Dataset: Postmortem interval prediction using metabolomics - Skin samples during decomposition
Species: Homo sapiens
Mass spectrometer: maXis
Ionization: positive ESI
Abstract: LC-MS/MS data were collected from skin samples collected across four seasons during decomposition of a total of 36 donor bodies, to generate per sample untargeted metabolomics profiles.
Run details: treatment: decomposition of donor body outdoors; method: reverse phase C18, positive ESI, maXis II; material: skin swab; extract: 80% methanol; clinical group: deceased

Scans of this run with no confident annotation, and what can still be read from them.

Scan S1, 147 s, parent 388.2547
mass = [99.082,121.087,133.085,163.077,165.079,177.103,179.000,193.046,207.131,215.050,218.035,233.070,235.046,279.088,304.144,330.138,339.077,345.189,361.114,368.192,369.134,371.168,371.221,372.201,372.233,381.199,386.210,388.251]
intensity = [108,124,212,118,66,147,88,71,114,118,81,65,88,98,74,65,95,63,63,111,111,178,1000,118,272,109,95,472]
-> Ion formula C16H38NO9+; adduct and structure open. A better scan would help confirm this. Much of the strong signal is not assigned to this ion.

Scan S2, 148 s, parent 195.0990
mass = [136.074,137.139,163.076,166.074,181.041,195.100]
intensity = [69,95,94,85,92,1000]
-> Ion formula probably C11H15O3+. A better scan would help confirm this.

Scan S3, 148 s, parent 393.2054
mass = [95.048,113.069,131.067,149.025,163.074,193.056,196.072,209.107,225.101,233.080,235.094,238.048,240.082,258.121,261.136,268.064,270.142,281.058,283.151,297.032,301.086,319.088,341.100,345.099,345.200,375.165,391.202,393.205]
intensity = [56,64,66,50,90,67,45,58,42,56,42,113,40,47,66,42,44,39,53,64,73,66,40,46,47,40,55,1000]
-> Ion formula probably C16H34NaO9+. This ion alone may not settle the call.

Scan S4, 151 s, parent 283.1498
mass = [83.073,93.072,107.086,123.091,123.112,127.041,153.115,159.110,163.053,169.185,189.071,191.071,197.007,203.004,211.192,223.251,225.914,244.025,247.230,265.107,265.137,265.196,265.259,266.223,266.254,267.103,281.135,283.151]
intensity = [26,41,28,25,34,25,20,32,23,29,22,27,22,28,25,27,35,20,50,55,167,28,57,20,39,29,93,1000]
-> Ion formula probably C15H23O5+. A better scan would help confirm this.

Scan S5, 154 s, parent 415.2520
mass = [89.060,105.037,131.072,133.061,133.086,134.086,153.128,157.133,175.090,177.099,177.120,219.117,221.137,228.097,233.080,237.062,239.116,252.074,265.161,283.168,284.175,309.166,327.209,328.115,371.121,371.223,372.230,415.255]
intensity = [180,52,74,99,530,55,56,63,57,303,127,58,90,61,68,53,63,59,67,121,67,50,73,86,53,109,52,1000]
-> Ion formula C18H39O10+; adduct and structure open. A better scan would help confirm this.

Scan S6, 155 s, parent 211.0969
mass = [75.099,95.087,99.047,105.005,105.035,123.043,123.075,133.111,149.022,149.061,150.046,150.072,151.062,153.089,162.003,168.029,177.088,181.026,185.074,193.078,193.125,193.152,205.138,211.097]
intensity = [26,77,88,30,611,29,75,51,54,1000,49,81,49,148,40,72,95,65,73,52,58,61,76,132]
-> [M+H]+ of C11H14O4, probably 2-(2-Hydroxyethoxy)ethyl benzoate, O=C(OCCOCCO)c1ccccc1. Likely class: Benzene and substituted derivatives. A better scan would help confirm this. Confidence 0.77.
Ranked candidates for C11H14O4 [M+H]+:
  2-(2-Hydroxyethoxy)ethyl benzoate, O=C(OCCOCCO)c1ccccc1 (0.77)
  something else (0.23)

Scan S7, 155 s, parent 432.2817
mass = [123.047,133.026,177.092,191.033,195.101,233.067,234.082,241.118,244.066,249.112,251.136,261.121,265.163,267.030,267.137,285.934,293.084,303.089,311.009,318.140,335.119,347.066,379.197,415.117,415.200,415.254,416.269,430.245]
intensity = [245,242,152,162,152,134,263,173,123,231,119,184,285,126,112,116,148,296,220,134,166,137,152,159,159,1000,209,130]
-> Precursor loses NH3 to 415.254. Ion formula C18H42NO10+; adduct and structure open. A better scan would help confirm this. Much of the strong signal is not assigned to this ion.

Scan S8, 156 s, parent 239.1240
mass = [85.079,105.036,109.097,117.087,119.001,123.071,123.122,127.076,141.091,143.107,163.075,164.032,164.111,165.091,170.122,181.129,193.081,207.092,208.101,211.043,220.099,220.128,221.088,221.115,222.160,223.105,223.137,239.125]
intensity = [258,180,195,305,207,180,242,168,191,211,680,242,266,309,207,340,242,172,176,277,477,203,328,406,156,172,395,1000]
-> Precursor loses H2O to 221.115, C2H6O to 193.081.

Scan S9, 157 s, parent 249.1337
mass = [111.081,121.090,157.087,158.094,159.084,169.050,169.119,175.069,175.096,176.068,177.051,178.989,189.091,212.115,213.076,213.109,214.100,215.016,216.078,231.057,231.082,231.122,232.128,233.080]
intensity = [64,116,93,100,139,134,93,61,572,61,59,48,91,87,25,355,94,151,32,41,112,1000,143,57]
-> Precursor loses H2O to 231.122. Tentatively the lipid MG 8:1;O2 (C11H20O6, [M+H]+). A better scan would help confirm this. Confidence 0.50.

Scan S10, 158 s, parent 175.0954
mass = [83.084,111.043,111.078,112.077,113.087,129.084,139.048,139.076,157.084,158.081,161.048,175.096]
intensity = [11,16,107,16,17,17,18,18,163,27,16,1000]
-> Precursor loses H2O to 157.084, 2 H2O to 139.076. Ion formula probably C8H15O4+.

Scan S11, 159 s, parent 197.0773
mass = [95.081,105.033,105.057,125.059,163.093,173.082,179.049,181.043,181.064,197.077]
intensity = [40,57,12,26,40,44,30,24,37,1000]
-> Ion formula C8H14NaO4+; adduct and structure open. This ion alone may not settle the call.

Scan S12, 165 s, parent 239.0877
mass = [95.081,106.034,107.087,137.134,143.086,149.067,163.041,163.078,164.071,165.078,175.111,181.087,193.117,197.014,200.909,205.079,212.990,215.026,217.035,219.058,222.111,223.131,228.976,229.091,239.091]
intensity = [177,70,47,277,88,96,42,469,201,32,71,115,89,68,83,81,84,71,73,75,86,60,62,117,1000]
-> Fragments with one fitting formula: 143.086 C11H11+.

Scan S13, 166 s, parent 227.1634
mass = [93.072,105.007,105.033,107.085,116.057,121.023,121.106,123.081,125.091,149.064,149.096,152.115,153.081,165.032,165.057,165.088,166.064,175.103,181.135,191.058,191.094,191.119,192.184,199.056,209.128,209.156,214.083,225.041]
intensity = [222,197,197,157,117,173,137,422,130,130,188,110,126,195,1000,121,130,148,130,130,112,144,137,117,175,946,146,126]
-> Ion formula probably C13H23O3+. Much of the strong signal is not assigned to this ion.

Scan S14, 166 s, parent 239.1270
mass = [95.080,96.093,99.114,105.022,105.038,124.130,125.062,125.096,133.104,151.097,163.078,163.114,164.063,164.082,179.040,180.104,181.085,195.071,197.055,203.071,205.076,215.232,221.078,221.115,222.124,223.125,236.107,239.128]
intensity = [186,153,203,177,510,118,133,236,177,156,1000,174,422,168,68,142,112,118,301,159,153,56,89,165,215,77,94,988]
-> Ion formula probably C13H19O4+.

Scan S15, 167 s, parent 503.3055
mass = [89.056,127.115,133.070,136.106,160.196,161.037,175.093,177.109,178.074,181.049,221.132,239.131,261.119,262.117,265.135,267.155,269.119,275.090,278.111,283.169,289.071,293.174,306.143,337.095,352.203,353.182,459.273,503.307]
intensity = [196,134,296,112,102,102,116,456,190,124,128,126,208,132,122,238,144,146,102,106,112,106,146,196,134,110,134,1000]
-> Ion formula C22H47O12+; adduct and structure open. A better scan would help confirm this. Much of the strong signal is not assigned to this ion.

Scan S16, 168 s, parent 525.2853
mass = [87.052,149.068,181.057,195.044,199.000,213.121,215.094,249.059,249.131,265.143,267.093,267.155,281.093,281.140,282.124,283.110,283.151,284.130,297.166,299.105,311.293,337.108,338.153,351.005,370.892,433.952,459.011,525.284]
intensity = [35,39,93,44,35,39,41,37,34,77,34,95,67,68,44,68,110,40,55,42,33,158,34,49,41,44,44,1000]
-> Ion formula C22H46NaO12+; adduct and structure open. This ion alone may not settle the call.

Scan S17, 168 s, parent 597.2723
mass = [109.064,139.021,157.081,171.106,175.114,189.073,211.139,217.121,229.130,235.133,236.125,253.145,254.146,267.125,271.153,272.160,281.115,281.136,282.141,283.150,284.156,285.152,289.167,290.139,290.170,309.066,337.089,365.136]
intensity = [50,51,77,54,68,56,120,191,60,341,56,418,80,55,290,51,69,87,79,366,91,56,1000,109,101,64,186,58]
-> C26H45O15+; most likely C26H44O15 as [M+H]+. No structure assigned. A better scan would help confirm this. Confidence 0.88.

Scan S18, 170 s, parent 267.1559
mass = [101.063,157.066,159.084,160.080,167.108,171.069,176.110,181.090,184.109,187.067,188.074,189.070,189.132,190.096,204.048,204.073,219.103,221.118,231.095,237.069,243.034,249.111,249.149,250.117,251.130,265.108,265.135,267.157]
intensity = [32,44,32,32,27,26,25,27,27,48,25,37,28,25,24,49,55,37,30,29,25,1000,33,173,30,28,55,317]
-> Ion formula probably C15H23O4+. A better scan would help confirm this. Much of the strong signal is not assigned to this ion.

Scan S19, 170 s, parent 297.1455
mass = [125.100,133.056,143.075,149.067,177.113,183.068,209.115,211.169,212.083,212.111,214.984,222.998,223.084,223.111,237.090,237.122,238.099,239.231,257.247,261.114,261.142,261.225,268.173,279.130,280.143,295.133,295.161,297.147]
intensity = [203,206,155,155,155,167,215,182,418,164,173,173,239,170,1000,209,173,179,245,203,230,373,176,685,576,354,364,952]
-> Ion formula probably C19H21O3+. A better scan would help confirm this. Much of the strong signal is not assigned to this ion.
